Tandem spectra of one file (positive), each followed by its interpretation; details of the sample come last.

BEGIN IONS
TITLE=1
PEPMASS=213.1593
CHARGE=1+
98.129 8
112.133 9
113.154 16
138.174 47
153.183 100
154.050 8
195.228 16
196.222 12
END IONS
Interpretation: Composition C11H21N2O2+; not identified further. A better scan would help confirm this. Much of the strong signal is not assigned to this ion. RT 78.4 min.

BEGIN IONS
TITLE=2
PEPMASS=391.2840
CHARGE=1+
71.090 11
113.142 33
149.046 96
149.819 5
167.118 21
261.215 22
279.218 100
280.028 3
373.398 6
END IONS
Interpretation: Ion formula probably C24H39O4+. A better scan would help confirm this. Much of the strong signal is not assigned to this ion. RT 78.2 min.

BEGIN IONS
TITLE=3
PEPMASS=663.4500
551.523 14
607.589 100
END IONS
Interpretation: Composition C42H64O4P+; not identified further. A better scan would help confirm this. Much of the strong signal is not assigned to this ion. RT 78.2 min.

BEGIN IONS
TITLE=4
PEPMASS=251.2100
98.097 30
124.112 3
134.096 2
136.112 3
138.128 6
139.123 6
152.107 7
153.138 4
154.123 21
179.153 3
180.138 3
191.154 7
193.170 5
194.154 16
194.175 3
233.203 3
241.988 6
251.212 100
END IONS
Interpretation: Low-mass fragments fit 153.138 C9H17N2+, 138.128 C9H16N+, 136.112 C9H14N+, 124.112 C8H14N+, 98.097 C6H12N+. Formula candidates: C15H27N2O+ 0.87. The first would be C15H26N2O as [M+H]+. RT 78.5 min.

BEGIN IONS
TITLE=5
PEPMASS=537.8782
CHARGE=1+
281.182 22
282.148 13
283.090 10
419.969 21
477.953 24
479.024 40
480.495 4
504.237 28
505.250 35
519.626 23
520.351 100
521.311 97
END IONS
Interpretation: Reads as inorganic or metal-containing ion. A better scan would help confirm this. RT 78.4 min.

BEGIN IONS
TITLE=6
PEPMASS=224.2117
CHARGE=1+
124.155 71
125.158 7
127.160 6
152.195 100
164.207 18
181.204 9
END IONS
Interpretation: Composition C13H26N3+; not identified further. A better scan would help confirm this. Much of the strong signal is not assigned to this ion. RT 78.4 min.

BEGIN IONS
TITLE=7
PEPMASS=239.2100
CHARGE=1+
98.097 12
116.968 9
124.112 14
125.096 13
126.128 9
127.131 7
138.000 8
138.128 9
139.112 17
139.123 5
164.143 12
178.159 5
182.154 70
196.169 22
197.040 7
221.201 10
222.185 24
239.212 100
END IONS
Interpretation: Precursor loses NH3 to 222.185, H2O to 221.201. Likely formula C14H26N2O ([M+H]+, ion C14H27N2O+). RT 78.2 min.

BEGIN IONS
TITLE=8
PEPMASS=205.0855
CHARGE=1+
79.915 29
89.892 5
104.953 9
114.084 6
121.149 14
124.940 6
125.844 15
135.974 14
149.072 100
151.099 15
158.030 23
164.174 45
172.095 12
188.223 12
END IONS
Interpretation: Ion formula probably C12H13O3+. A better scan would help confirm this. Much of the strong signal is not assigned to this ion. RT 78.4 min.

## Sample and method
Organism: Homo sapiens
Acquired on: LTQ Orbitrap Velos
Run details: time: 36 h; material: primary human airway epithelial cells; treatment: icMERS-CoV infection; method: lipidomics LC-MS/MS positive mode, HSS T3 column, LTQ Orbitrap Velos
Project: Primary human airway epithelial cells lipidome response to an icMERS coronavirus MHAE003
